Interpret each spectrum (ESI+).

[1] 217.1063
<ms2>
<ion MZ="57.0341" i="1.1"/>
<ion MZ="57.0705" i="20.7" ann="C4H9+"/>
<ion MZ="69.0340" i="69.1" ann="C4H5O+"/>
<ion MZ="85.0287" i="20.5" ann="C4H5O2+"/>
<ion MZ="85.0651" i="29.2" ann="C5H9O+"/>
<ion MZ="87.0444" i="2.9"/>
<ion MZ="97.0287" i="100.0" ann="C5H5O2+"/>
<ion MZ="103.0755" i="4.1" ann="C5H11O2+"/>
<ion MZ="115.0390" i="35.1" ann="C5H7O3+"/>
<ion MZ="199.0963" i="6.5" ann="C10H15O4+ loss of H2O"/>
<ion MZ="217.1048" i="34.9" ann="precursor"/>
</ms2>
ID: Tentative composition C10H17O5+. Retention 1070 s.

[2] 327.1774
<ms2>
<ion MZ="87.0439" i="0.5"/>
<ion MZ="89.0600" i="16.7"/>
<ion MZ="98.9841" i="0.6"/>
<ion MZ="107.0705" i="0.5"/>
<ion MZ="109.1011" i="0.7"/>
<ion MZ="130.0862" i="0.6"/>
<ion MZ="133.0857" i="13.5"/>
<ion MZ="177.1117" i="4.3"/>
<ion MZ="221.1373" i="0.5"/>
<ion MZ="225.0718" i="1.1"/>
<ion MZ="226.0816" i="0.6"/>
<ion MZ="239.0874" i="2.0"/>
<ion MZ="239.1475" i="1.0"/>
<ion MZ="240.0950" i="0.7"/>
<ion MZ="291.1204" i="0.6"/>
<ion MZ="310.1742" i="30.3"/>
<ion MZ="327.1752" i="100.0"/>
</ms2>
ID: Fragments with one fitting formula: 133.0857 C6H13O3+, 89.0600 C4H9O2+. No formula scored well. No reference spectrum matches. Retention 1096 s.

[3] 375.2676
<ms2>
<ion MZ="57.0706" i="25.9" ann="C4H9+"/>
<ion MZ="69.0704" i="28.3" ann="C5H9+"/>
<ion MZ="81.0700" i="55.5" ann="C6H9+"/>
<ion MZ="93.0701" i="64.0" ann="C7H9+"/>
<ion MZ="95.0857" i="43.9" ann="C7H11+"/>
<ion MZ="105.0701" i="27.3" ann="C8H9+"/>
<ion MZ="107.0859" i="37.8" ann="C8H11+"/>
<ion MZ="109.1017" i="29.1" ann="C8H13+"/>
<ion MZ="119.0856" i="78.8" ann="C9H11+"/>
<ion MZ="121.0649" i="28.4" ann="C8H9O+"/>
<ion MZ="121.1014" i="83.0" ann="C9H13+"/>
<ion MZ="123.1166" i="26.8" ann="C9H15+"/>
<ion MZ="131.0851" i="30.1" ann="C10H11+"/>
<ion MZ="145.1011" i="72.1" ann="C11H13+"/>
<ion MZ="147.1165" i="41.9" ann="C11H15+"/>
<ion MZ="157.1007" i="36.8" ann="C12H13+"/>
<ion MZ="301.1227" i="30.2"/>
<ion MZ="303.1197" i="65.5"/>
<ion MZ="337.1018" i="27.8"/>
<ion MZ="339.0959" i="65.9"/>
<ion MZ="358.1744" i="68.2"/>
<ion MZ="375.2668" i="100.0" ann="precursor"/>
</ms2>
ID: Tentative composition C27H35O+. Retention 1069 s.

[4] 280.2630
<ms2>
<ion MZ="57.0705" i="7.3" ann="C4H9+"/>
<ion MZ="67.0547" i="7.6" ann="C5H7+"/>
<ion MZ="69.0703" i="10.3" ann="C5H9+"/>
<ion MZ="81.0702" i="16.1" ann="C6H9+"/>
<ion MZ="83.0858" i="13.0" ann="C6H11+"/>
<ion MZ="95.0858" i="21.4" ann="C7H11+"/>
<ion MZ="97.1014" i="12.1" ann="C7H13+"/>
<ion MZ="109.1013" i="17.9" ann="C8H13+"/>
<ion MZ="114.0913" i="7.9" ann="C6H12NO+"/>
<ion MZ="121.1012" i="7.7" ann="C9H13+"/>
<ion MZ="123.1168" i="10.9" ann="C9H15+"/>
<ion MZ="133.1010" i="7.6" ann="C10H13+"/>
<ion MZ="135.1164" i="6.9" ann="C10H15+"/>
<ion MZ="149.1320" i="6.9" ann="C11H17+"/>
<ion MZ="161.1325" i="8.0"/>
<ion MZ="163.1478" i="6.5" ann="C12H19+"/>
<ion MZ="165.1636" i="9.4" ann="C12H21+"/>
<ion MZ="175.1478" i="6.8"/>
<ion MZ="179.1788" i="8.7" ann="C13H23+"/>
<ion MZ="245.2259" i="36.5" ann="C18H29+ loss of H2O + NH3"/>
<ion MZ="263.2364" i="61.0" ann="C18H31O+ loss of NH3"/>
<ion MZ="280.2628" i="100.0" ann="precursor"/>
</ms2>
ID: Likely formula C18H33NO ([M+H]+, ion C18H34NO+). Retention 1069 s.

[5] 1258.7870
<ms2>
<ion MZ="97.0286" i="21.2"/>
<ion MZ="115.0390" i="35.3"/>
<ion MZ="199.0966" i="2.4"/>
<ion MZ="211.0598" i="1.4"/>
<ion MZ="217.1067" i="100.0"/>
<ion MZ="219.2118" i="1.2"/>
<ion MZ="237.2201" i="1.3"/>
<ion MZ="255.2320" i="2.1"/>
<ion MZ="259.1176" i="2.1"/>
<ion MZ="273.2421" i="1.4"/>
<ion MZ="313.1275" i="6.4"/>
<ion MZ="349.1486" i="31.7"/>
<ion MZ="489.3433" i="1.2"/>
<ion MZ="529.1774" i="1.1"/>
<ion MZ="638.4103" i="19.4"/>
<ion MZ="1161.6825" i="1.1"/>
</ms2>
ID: Fragments with one fitting formula: 115.0390 C5H7O3+, 97.0286 C5H5O2+. No formula scored well. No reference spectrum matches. Retention 1072 s.

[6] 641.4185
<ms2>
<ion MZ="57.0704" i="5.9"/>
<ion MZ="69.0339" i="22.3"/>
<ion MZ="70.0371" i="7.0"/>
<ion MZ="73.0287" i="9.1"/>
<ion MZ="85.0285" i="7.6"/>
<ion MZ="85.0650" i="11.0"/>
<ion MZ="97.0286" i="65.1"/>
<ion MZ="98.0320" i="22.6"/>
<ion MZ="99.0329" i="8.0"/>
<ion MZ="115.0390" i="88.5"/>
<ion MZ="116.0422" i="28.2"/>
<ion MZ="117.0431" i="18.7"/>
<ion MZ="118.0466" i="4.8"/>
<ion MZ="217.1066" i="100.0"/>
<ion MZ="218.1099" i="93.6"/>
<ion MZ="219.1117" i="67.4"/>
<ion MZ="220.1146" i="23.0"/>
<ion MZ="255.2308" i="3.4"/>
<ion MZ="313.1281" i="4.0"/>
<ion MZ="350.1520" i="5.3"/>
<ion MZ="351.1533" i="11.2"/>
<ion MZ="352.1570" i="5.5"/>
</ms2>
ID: Fragments with one fitting formula: 115.0390 C5H7O3+, 97.0286 C5H5O2+, 85.0650 C5H9O+, 85.0285 C4H5O2+, 73.0287 C3H5O2+. No formula scored well. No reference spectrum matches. Retention 1071 s.

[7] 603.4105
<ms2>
<ion MZ="57.0704" i="51.1" ann="C4H9+"/>
<ion MZ="69.0703" i="10.3" ann="C5H9+"/>
<ion MZ="71.0859" i="5.1" ann="C5H11+"/>
<ion MZ="78.8757" i="5.1"/>
<ion MZ="81.0706" i="7.9" ann="C6H9+"/>
<ion MZ="83.0857" i="18.4" ann="C6H11+"/>
<ion MZ="85.0651" i="32.2" ann="C5H9O+"/>
<ion MZ="95.0859" i="8.7" ann="C7H11+"/>
<ion MZ="97.0026" i="7.2"/>
<ion MZ="97.0290" i="7.6" ann="C5H5O2+"/>
<ion MZ="97.1015" i="13.8" ann="C7H13+"/>
<ion MZ="107.0851" i="4.7" ann="C8H11+"/>
<ion MZ="109.0284" i="13.7" ann="C6H5O2+"/>
<ion MZ="121.1012" i="8.3" ann="C9H13+"/>
<ion MZ="127.0387" i="13.9" ann="C6H7O3+"/>
<ion MZ="135.1167" i="7.4" ann="C10H15+"/>
<ion MZ="237.2207" i="100.0" ann="C16H29O+"/>
<ion MZ="247.1176" i="9.4" ann="C11H19O6+"/>
<ion MZ="331.1743" i="22.3" ann="C16H27O7+"/>
<ion MZ="471.3327" i="5.6" ann="C26H47O7+"/>
<ion MZ="483.3303" i="76.0" ann="C27H47O7+"/>
<ion MZ="573.0309" i="4.9"/>
</ms2>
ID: Tentative composition C32H59O10+. This ion alone may not settle the call. Retention 1069 s.

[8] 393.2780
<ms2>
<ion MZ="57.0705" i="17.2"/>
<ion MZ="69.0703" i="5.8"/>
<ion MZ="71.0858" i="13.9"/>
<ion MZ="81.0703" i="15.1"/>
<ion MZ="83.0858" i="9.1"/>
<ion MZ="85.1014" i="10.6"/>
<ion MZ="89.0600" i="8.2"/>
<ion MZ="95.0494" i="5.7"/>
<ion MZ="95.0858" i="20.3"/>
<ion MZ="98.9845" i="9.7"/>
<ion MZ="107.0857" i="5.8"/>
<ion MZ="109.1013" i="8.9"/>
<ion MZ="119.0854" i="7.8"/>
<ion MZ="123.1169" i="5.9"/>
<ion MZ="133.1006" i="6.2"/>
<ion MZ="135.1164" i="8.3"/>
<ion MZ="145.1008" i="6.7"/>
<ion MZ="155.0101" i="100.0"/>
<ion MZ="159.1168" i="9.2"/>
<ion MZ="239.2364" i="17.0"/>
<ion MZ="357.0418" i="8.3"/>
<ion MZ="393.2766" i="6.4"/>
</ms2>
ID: Tentative composition C27H37O2+. This scan alone may not settle the call. Retention 1073 s.

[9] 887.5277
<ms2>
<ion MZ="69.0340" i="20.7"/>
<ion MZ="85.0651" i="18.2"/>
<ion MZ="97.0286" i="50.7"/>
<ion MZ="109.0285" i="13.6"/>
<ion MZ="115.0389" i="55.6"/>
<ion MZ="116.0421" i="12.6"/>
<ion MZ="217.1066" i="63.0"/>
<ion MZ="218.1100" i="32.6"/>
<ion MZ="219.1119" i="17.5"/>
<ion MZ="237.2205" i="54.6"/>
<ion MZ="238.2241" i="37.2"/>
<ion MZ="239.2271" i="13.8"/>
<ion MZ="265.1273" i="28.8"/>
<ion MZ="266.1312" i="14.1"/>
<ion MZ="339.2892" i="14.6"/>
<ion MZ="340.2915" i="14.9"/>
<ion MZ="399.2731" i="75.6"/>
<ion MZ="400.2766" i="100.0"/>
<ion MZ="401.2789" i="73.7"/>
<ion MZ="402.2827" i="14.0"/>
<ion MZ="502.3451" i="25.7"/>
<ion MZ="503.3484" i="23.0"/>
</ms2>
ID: Fragments with one fitting formula: 115.0389 C5H7O3+, 109.0285 C6H5O2+, 97.0286 C5H5O2+, 85.0651 C5H9O+. No formula scored well. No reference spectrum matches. Retention 1083 s.

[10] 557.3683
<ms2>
<ion MZ="57.0705" i="25.5" ann="C4H9+"/>
<ion MZ="69.0703" i="10.4" ann="C5H9+"/>
<ion MZ="71.0496" i="42.2" ann="C4H7O+"/>
<ion MZ="81.0340" i="37.8" ann="C5H5O+"/>
<ion MZ="81.0704" i="10.0" ann="C6H9+"/>
<ion MZ="83.0859" i="9.3" ann="C6H11+"/>
<ion MZ="95.0860" i="7.8" ann="C7H11+"/>
<ion MZ="97.1014" i="12.9" ann="C7H13+"/>
<ion MZ="109.0285" i="100.0" ann="C6H5O2+"/>
<ion MZ="121.1010" i="10.4" ann="C9H13+"/>
<ion MZ="127.0390" i="72.3" ann="C6H7O3+"/>
<ion MZ="135.1170" i="8.3" ann="C10H15+"/>
<ion MZ="197.0806" i="22.6" ann="C10H13O4+"/>
<ion MZ="215.0913" i="28.8" ann="C10H15O5+"/>
<ion MZ="237.2205" i="19.1" ann="C16H29O+"/>
<ion MZ="257.1014" i="13.9" ann="C12H17O6+"/>
<ion MZ="285.1326" i="30.1" ann="C14H21O6+"/>
<ion MZ="303.1429" i="45.6" ann="C14H23O7+"/>
<ion MZ="345.1538" i="85.5" ann="C16H25O8+"/>
<ion MZ="469.3159" i="18.2" ann="C26H45O7+ loss of C4H8O2"/>
<ion MZ="539.3564" i="11.6" ann="C30H51O8+ loss of H2O"/>
<ion MZ="557.3630" i="35.8" ann="precursor"/>
</ms2>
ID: Tentative composition C30H53O9+. Retention 1091 s.

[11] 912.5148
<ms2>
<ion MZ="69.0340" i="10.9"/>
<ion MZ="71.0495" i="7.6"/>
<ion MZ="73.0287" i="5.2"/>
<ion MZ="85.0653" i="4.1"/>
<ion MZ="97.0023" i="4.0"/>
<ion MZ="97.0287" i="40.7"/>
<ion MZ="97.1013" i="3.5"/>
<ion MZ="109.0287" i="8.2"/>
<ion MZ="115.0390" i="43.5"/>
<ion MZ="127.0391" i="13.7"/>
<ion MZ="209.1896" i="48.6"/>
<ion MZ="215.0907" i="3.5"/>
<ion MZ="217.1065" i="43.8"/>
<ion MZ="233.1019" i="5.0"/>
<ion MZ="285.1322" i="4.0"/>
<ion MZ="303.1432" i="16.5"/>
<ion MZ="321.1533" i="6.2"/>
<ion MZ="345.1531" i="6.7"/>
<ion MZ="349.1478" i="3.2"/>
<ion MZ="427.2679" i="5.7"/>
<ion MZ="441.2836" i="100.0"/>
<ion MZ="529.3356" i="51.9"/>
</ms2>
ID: Fragments with one fitting formula: 127.0391 C6H7O3+, 115.0390 C5H7O3+, 109.0287 C6H5O2+, 97.0287 C5H5O2+, 73.0287 C3H5O2+, 71.0495 C4H7O+. No formula scored well. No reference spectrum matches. Retention 1087 s.

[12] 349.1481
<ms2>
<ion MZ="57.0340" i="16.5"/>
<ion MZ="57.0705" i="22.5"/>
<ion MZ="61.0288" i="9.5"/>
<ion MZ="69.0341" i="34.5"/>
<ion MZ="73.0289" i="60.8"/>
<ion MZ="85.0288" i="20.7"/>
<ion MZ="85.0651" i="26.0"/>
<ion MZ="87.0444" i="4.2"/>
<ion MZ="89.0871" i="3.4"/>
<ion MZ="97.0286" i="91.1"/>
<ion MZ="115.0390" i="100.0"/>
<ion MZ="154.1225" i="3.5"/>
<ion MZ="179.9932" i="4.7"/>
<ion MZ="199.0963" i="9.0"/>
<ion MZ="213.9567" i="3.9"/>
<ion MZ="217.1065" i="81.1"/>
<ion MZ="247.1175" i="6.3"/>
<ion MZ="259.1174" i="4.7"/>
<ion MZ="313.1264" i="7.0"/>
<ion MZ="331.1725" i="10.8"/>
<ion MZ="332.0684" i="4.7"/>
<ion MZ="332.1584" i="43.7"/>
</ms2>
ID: Mass differences fit C5H8O4 to 217.1065. Fragments with one fitting formula: 115.0390 C5H7O3+, 97.0286 C5H5O2+, 85.0651 C5H9O+, 85.0288 C4H5O2+, 61.0288 C2H5O2+. Tentative formulas, best first: C15H25O9+, score 0.16. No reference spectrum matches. Retention 1070 s.

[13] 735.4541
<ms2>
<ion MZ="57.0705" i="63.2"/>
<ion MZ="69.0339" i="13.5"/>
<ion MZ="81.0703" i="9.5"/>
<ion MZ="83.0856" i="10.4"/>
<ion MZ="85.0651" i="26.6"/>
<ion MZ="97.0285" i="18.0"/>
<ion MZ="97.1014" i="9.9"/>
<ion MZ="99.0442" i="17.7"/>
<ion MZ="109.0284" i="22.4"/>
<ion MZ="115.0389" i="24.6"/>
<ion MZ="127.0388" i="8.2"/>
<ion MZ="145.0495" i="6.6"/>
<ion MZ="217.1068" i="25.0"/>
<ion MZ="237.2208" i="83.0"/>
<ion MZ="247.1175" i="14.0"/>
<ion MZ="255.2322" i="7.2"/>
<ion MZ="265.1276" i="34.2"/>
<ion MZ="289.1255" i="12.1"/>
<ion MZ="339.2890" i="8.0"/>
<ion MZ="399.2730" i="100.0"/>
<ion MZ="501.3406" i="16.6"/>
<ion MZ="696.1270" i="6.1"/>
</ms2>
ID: Fragments with one fitting formula: 145.0495 C6H9O4+, 127.0388 C6H7O3+, 115.0389 C5H7O3+, 109.0284 C6H5O2+, 99.0442 C5H7O2+, 97.1014 C7H13+, 97.0285 C5H5O2+, 85.0651 C5H9O+, 83.0856 C6H11+, 81.0703 C6H9+, 69.0339 C4H5O+. No formula scored well. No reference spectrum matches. Retention 1086 s.

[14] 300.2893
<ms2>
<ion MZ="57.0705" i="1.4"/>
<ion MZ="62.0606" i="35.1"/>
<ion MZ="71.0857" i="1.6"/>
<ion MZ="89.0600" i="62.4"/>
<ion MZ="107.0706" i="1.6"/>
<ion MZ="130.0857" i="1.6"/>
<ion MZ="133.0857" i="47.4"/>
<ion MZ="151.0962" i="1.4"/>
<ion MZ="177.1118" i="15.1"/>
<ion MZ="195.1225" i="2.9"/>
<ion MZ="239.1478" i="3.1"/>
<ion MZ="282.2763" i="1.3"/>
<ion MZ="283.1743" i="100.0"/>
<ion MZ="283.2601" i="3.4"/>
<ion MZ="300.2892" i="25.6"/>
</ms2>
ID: Fragments with one fitting formula: 89.0600 C4H9O2+. No formula scored well. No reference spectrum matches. Retention 1093 s.

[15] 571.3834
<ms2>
<ion MZ="55.0184" i="4.9" ann="C3H3O+"/>
<ion MZ="57.0705" i="100.0" ann="C4H9+"/>
<ion MZ="69.0702" i="8.7" ann="C5H9+"/>
<ion MZ="71.0496" i="18.9" ann="C4H7O+"/>
<ion MZ="71.0859" i="5.6" ann="C5H11+"/>
<ion MZ="81.0338" i="22.6" ann="C5H5O+"/>
<ion MZ="81.0703" i="6.1" ann="C6H9+"/>
<ion MZ="83.0858" i="13.2" ann="C6H11+"/>
<ion MZ="85.0651" i="39.9" ann="C5H9O+"/>
<ion MZ="97.1014" i="9.8" ann="C7H13+"/>
<ion MZ="109.0285" i="62.5" ann="C6H5O2+"/>
<ion MZ="121.1010" i="8.1" ann="C9H13+"/>
<ion MZ="127.0389" i="49.1" ann="C6H7O3+"/>
<ion MZ="197.0810" i="4.8" ann="C10H13O4+"/>
<ion MZ="215.0907" i="7.9" ann="C10H15O5+"/>
<ion MZ="237.2214" i="14.5" ann="C16H29O+"/>
<ion MZ="299.1483" i="6.8" ann="C15H23O6+"/>
<ion MZ="317.1593" i="15.1" ann="C15H25O7+"/>
<ion MZ="359.1694" i="26.1" ann="C17H27O8+"/>
<ion MZ="469.3166" i="17.7" ann="C26H45O7+"/>
<ion MZ="483.3305" i="5.7" ann="C27H47O7+ loss of C4H8O2"/>
<ion MZ="571.3826" i="8.3" ann="precursor"/>
</ms2>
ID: Tentative composition C31H55O9+. Retention 1078 s.

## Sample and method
Organism: Solanum
MS platform: Q Exactive Plus
Preparation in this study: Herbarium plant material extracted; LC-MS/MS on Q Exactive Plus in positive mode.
Material: herbarium plant specimen
Method: positive mode, Q Exactive Plus
Project: RFA Herbarium Solanum samples 2018
MassIVE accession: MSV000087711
